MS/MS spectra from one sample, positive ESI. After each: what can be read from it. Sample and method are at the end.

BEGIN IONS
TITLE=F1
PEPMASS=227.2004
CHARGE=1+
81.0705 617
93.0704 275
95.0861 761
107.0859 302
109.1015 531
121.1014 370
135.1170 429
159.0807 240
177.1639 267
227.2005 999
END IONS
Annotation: Likely formula C14H26O2 ([M+H]+, ion C14H27O2+). Observed at 602 s.
Peak assignments: m/z 227.2005 C14H27O2+ (precursor); m/z 177.1639 C13H21+; m/z 121.1014 C9H13+; m/z 109.1015 C8H13+; m/z 107.0859 C8H11+; m/z 95.0861 C7H11+; m/z 93.0704 C7H9+; m/z 81.0705 C6H9+
Structure candidates for C14H26O2 [M+H]+, most likely first: 12% 14-hydroxytetradec-9-en-2-one, CC(=O)CCCCCCC=CCCCCO; 88% something else

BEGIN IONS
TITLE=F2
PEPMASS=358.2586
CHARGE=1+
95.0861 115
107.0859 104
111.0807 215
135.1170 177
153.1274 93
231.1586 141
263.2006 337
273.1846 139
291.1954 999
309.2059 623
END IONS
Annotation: Likely formula C19H32O5 ([M+NH4]+, ion C19H36NO5+). Observed at 606 s.

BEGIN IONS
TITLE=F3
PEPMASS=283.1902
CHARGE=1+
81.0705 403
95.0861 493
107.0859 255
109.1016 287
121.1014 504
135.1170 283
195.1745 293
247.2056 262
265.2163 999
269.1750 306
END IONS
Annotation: The ion is C16H27O4+. Observed at 617 s.
Peak assignments: m/z 269.1750 C15H25O4+; m/z 195.1745 C13H23O+; m/z 135.1170 C10H15+; m/z 121.1014 C9H13+; m/z 109.1016 C8H13+; m/z 107.0859 C8H11+; m/z 95.0861 C7H11+; m/z 81.0705 C6H9+

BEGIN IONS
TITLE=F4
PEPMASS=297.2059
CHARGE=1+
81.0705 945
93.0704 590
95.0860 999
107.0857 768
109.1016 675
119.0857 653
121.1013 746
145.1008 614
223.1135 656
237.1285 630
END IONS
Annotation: The ion is C17H29O4+. This scan alone may not settle the call. Observed at 588 s.
Peak assignments: m/z 145.1008 C11H13+; m/z 121.1013 C9H13+; m/z 119.0857 C9H11+; m/z 109.1016 C8H13+; m/z 107.0857 C8H11+; m/z 95.0860 C7H11+; m/z 93.0704 C7H9+; m/z 81.0705 C6H9+

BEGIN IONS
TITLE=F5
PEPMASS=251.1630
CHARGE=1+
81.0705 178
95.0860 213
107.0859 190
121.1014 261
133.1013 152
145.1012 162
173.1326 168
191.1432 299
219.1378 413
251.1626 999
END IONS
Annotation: Losses from the precursor: CH4O to 219.1378, C2H4O2 to 191.1432. Low-mass fragments fit 173.1326 C13H17+, 133.1013 C10H13+, 121.1014 C9H13+, 107.0859 C8H11+, 95.0860 C7H11+, 81.0705 C6H9+. Observed at 597 s.

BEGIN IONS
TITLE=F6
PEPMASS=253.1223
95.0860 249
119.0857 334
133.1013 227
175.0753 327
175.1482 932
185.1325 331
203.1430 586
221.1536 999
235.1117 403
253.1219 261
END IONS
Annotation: Likely formula C17H16O2 ([M+H]+, ion C17H17O2+). Observed at 587 s.

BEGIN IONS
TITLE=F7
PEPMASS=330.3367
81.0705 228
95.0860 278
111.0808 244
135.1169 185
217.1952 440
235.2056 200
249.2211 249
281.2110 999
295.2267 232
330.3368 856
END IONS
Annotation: Tentative composition C20H44NO2+. This scan alone may not settle the call. Much of the strong signal is not assigned to this ion. Observed at 611 s.

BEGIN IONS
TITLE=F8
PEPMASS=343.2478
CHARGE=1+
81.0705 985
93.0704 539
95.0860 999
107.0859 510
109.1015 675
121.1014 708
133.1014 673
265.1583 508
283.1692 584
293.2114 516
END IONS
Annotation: Likely formula C19H34O5 ([M+H]+, ion C19H35O5+). Observed at 604 s.
Peak assignments: m/z 293.2114 C18H29O3+; m/z 133.1014 C10H13+; m/z 121.1014 C9H13+; m/z 109.1015 C8H13+; m/z 107.0859 C8H11+; m/z 95.0860 C7H11+; m/z 93.0704 C7H9+; m/z 81.0705 C6H9+
Structure candidates for C19H34O5 [M+H]+, most likely first: 4% 13-Hydroxy-9-methoxy-10-oxo-11-octadecenoic acid, CCCCCC(O)C=CC(=O)C(CCCCCCCC(=O)O)OC; 96% something else

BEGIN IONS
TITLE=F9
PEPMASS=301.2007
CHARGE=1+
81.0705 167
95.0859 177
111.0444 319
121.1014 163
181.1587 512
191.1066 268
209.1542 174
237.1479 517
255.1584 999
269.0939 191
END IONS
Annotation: Likely formula C16H28O5 ([M+H]+, ion C16H29O5+). Observed at 602 s.
Peak assignments: m/z 209.1542 C13H21O2+; m/z 181.1587 C12H21O+; m/z 121.1014 C9H13+; m/z 111.0444 C6H7O2+; m/z 95.0859 C7H11+; m/z 81.0705 C6H9+

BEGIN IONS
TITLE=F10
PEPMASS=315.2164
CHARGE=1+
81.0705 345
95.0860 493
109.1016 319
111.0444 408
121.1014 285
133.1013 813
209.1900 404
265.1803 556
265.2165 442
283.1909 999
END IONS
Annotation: Likely formula C17H30O5 ([M+H]+, ion C17H31O5+). Observed at 597 s.
Peak assignments: m/z 283.1909 C16H27O4+; m/z 265.1803 C16H25O3+; m/z 209.1900 C14H25O+; m/z 133.1013 C10H13+; m/z 121.1014 C9H13+; m/z 111.0444 C6H7O2+; m/z 109.1016 C8H13+; m/z 95.0860 C7H11+; m/z 81.0705 C6H9+

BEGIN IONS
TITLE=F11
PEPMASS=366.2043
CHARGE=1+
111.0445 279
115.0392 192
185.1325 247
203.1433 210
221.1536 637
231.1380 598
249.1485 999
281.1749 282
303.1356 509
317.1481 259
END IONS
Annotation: Low-mass fragments fit 115.0392 C5H7O3+, 111.0445 C6H7O2+. Observed at 613 s.

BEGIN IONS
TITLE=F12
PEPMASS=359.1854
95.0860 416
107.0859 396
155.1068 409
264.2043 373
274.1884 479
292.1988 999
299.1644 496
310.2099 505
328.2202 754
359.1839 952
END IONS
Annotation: Losses from the precursor: C2H4O2 to 299.1644. Low-mass fragments fit 155.1068 C9H15O2+, 107.0859 C8H11+, 95.0860 C7H11+. Observed at 594 s.

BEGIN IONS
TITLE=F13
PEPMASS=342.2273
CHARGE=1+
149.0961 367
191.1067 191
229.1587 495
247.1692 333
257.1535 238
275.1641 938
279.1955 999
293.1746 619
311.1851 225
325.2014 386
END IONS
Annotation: Likely formula C18H28O5 ([M+NH4]+, ion C18H32NO5+). Observed at 599 s.

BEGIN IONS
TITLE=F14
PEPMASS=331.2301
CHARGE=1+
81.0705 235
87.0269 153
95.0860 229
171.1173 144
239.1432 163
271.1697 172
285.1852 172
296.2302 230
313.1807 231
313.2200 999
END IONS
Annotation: Likely formula C18H34O3S ([M+H]+, ion C18H35O3S+). This scan alone may not settle the call. Observed at 590 s.
Peak assignments: m/z 313.2200 C18H33O2S+; m/z 171.1173 C13H15+; m/z 95.0860 C7H11+; m/z 87.0269 C4H7S+; m/z 81.0705 C6H9+

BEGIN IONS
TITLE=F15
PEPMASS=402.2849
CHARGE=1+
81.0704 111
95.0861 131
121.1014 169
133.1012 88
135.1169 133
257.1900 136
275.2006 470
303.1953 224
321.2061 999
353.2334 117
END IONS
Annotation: Likely formula C21H36O6 ([M+NH4]+, ion C21H40NO6+). Observed at 609 s.
Peak assignments: m/z 353.2334 C20H33O5+; m/z 275.2006 C18H27O2+; m/z 257.1900 C18H25O+; m/z 135.1169 C10H15+; m/z 133.1012 C10H13+; m/z 121.1014 C9H13+; m/z 95.0861 C7H11+; m/z 81.0704 C6H9+

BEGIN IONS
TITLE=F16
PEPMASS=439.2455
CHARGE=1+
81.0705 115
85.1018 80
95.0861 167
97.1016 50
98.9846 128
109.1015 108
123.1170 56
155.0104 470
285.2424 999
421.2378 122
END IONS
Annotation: Tentative composition C20H40O8P+. Observed at 591 s.
Peak assignments: m/z 421.2378 C20H38O7P+; m/z 155.0104 C3H8O5P+; m/z 123.1170 C9H15+; m/z 109.1015 C8H13+; m/z 98.9846 H4O4P+; m/z 97.1016 C7H13+; m/z 95.0861 C7H11+; m/z 85.1018 C6H13+; m/z 81.0705 C6H9+

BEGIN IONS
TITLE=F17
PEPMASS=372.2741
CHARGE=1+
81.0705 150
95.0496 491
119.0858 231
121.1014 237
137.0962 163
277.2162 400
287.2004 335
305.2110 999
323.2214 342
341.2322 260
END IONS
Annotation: Likely formula C20H34O5 ([M+NH4]+, ion C20H38NO5+). Observed at 606 s.

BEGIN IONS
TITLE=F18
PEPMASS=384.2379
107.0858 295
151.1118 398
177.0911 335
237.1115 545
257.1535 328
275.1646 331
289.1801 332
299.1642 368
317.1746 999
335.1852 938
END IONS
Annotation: Likely formula C20H30O6 ([M+NH4]+, ion C20H34NO6+). Observed at 590 s.
Peak assignments: m/z 289.1801 C18H25O3+; m/z 275.1646 C17H23O3+; m/z 177.0911 C11H13O2+; m/z 151.1118 C10H15O+; m/z 107.0858 C8H11+

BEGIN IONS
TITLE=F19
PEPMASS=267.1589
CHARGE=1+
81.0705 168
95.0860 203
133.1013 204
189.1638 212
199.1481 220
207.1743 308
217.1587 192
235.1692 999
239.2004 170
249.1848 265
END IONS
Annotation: Likely formula C15H22O4 ([M+H]+, ion C15H23O4+). Observed at 607 s.
Peak assignments: m/z 189.1638 C14H21+; m/z 133.1013 C10H13+; m/z 95.0860 C7H11+; m/z 81.0705 C6H9+

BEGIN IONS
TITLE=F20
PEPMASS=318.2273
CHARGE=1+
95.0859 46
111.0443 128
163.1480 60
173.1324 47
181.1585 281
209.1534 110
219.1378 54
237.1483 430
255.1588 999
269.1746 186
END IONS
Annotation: Likely formula C16H28O5 ([M+NH4]+, ion C16H32NO5+). Observed at 601 s.

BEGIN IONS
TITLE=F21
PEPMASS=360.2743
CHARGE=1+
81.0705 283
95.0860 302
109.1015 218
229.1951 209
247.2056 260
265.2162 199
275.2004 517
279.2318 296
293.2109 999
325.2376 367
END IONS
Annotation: Likely formula C19H34O5 ([M+NH4]+, ion C19H38NO5+). Observed at 603 s.
Peak assignments: m/z 325.2376 C19H33O4+; m/z 265.2162 C17H29O2+; m/z 247.2056 C17H27O+; m/z 229.1951 C17H25+; m/z 109.1015 C8H13+; m/z 95.0860 C7H11+; m/z 81.0705 C6H9+

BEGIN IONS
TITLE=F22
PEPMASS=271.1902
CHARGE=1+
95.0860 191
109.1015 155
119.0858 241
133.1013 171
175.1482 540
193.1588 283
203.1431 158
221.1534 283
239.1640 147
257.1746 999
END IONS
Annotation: The ion is C15H27O4+. Observed at 599 s.
Peak assignments: m/z 221.1534 C14H21O2+; m/z 203.1431 C14H19O+; m/z 193.1588 C13H21O+; m/z 175.1482 C13H19+; m/z 133.1013 C10H13+; m/z 119.0858 C9H11+; m/z 109.1015 C8H13+; m/z 95.0860 C7H11+

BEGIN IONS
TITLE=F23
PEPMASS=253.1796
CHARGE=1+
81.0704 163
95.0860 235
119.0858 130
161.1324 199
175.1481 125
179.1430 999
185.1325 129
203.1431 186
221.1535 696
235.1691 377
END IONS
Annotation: Likely formula C15H24O3 ([M+H]+, ion C15H25O3+). Observed at 605 s.
Peak assignments: m/z 235.1691 C15H23O2+; m/z 221.1535 C14H21O2+; m/z 203.1431 C14H19O+; m/z 185.1325 C14H17+; m/z 179.1430 C12H19O+; m/z 175.1481 C13H19+; m/z 161.1324 C12H17+; m/z 119.0858 C9H11+; m/z 95.0860 C7H11+; m/z 81.0704 C6H9+

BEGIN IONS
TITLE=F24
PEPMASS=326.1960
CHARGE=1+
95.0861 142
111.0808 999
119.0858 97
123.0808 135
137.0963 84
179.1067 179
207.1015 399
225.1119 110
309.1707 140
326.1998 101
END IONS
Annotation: Likely formula C17H24O5 ([M+NH4]+, ion C17H28NO5+). Observed at 586 s.
Peak assignments: m/z 326.1998 C17H28NO5+ (precursor); m/z 309.1707 C17H25O5+; m/z 207.1015 C12H15O3+; m/z 179.1067 C11H15O2+; m/z 137.0963 C9H13O+; m/z 123.0808 C8H11O+; m/z 119.0858 C9H11+; m/z 111.0808 C7H11O+; m/z 95.0861 C7H11+

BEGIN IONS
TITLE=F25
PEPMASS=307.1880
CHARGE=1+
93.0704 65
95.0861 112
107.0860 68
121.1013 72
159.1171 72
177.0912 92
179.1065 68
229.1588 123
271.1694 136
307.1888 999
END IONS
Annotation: Likely formula C16H28O4 ([M+Na]+, ion C16H28NaO4+). This scan alone may not settle the call. Observed at 615 s.
Peak assignments: m/z 307.1888 C16H28NaO4+ (precursor); m/z 229.1588 C16H21O+; m/z 179.1065 C11H15O2+; m/z 159.1171 C12H15+; m/z 121.1013 C9H13+; m/z 107.0860 C8H11+; m/z 95.0861 C7H11+; m/z 93.0704 C7H9+

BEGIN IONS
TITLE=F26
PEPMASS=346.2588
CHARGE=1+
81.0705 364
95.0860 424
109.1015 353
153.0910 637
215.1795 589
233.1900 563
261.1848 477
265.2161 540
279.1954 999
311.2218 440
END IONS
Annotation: Likely formula C18H32O5 ([M+NH4]+, ion C18H36NO5+). Observed at 587 s.
Peak assignments: m/z 311.2218 C18H31O4+; m/z 261.1848 C17H25O2+; m/z 233.1900 C16H25O+; m/z 215.1795 C16H23+; m/z 153.0910 C9H13O2+; m/z 109.1015 C8H13+; m/z 95.0860 C7H11+; m/z 81.0705 C6H9+

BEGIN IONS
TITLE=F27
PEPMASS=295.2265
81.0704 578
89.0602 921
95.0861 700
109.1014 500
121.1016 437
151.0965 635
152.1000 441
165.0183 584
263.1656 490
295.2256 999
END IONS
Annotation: Low-mass fragments fit 121.1016 C9H13+, 109.1014 C8H13+, 95.0861 C7H11+, 89.0602 C4H9O2+, 81.0704 C6H9+. Possible markers: 89.0602 (polyethylene glycol unit). Observed at 601 s.

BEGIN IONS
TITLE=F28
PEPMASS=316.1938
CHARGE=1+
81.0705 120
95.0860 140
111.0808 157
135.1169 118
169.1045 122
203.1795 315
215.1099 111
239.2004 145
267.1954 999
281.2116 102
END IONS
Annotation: The ion is C16H30NO3S+. This scan alone may not settle the call. Observed at 595 s.
Peak assignments: m/z 239.2004 C15H27O2+; m/z 215.1099 C11H19O2S+; m/z 203.1795 C15H23+; m/z 169.1045 C10H17S+; m/z 135.1169 C10H15+; m/z 111.0808 C7H11O+; m/z 95.0860 C7H11+; m/z 81.0705 C6H9+

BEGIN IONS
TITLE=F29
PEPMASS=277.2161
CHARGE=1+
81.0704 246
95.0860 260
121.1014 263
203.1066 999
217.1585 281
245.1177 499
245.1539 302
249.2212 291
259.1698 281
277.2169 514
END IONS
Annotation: The ion is C18H29O2+. Observed at 607 s.
Peak assignments: m/z 277.2169 C18H29O2+ (precursor); m/z 249.2212 C17H29O+; m/z 217.1585 C15H21O+; m/z 121.1014 C9H13+; m/z 95.0860 C7H11+; m/z 81.0704 C6H9+

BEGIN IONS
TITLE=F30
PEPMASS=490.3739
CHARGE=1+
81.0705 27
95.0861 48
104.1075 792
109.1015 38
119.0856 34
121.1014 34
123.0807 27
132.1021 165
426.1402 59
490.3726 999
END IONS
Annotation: Formula candidates: C26H52NO7+ 0.82. If C26H52NO7+: peaks explained: 121.1014 C9H13+, 119.0856 C9H11+, 109.1015 C8H13+, 95.0861 C7H11+. Observed at 619 s.

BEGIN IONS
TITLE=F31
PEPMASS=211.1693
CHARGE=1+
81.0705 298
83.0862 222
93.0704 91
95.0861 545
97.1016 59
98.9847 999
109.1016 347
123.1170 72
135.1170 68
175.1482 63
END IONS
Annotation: The ion is C13H23O2+. Possibly formed in the source. Observed at 613 s.
Peak assignments: m/z 175.1482 C13H19+; m/z 135.1170 C10H15+; m/z 123.1170 C9H15+; m/z 109.1016 C8H13+; m/z 97.1016 C7H13+; m/z 95.0861 C7H11+; m/z 93.0704 C7H9+; m/z 83.0862 C6H11+; m/z 81.0705 C6H9+

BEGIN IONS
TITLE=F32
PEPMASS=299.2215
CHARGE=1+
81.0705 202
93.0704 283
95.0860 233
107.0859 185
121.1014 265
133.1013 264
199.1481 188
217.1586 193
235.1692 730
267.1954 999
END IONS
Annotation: Likely formula C17H30O4 ([M+H]+, ion C17H31O4+). Observed at 596 s.
Peak assignments: m/z 235.1692 C15H23O2+; m/z 217.1586 C15H21O+; m/z 199.1481 C15H19+; m/z 133.1013 C10H13+; m/z 121.1014 C9H13+; m/z 107.0859 C8H11+; m/z 95.0860 C7H11+; m/z 93.0704 C7H9+; m/z 81.0705 C6H9+

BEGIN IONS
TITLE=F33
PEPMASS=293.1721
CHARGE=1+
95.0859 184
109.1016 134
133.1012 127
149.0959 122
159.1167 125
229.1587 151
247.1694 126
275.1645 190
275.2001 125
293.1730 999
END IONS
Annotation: Tentative composition C15H26NaO4+. This spectrum alone may not be enough to confirm it. Observed at 598 s.
Peak assignments: m/z 293.1730 C15H26NaO4+ (precursor); m/z 159.1167 C12H15+; m/z 149.0959 C10H13O+; m/z 133.1012 C10H13+; m/z 109.1016 C8H13+; m/z 95.0859 C7H11+

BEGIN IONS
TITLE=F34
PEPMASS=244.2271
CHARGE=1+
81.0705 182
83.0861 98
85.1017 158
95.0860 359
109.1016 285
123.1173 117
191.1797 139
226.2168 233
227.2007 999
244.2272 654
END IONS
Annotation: Likely N-lauroylethanolamine, CCCCCCCCCCCC(=O)NCCO or a close isomer (C14H29NO2, [M+H]+). Observed at 589 s.
Peak assignments: m/z 244.2272 C14H30NO2+ (precursor); m/z 227.2007 C14H27O2+; m/z 226.2168 C14H28NO+; m/z 191.1797 C14H23+; m/z 123.1173 C9H15+; m/z 109.1016 C8H13+; m/z 95.0860 C7H11+; m/z 85.1017 C6H13+; m/z 83.0861 C6H11+; m/z 81.0705 C6H9+

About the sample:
Source given for the study: environmental samples
Acquired on: Q Exactive
Preparation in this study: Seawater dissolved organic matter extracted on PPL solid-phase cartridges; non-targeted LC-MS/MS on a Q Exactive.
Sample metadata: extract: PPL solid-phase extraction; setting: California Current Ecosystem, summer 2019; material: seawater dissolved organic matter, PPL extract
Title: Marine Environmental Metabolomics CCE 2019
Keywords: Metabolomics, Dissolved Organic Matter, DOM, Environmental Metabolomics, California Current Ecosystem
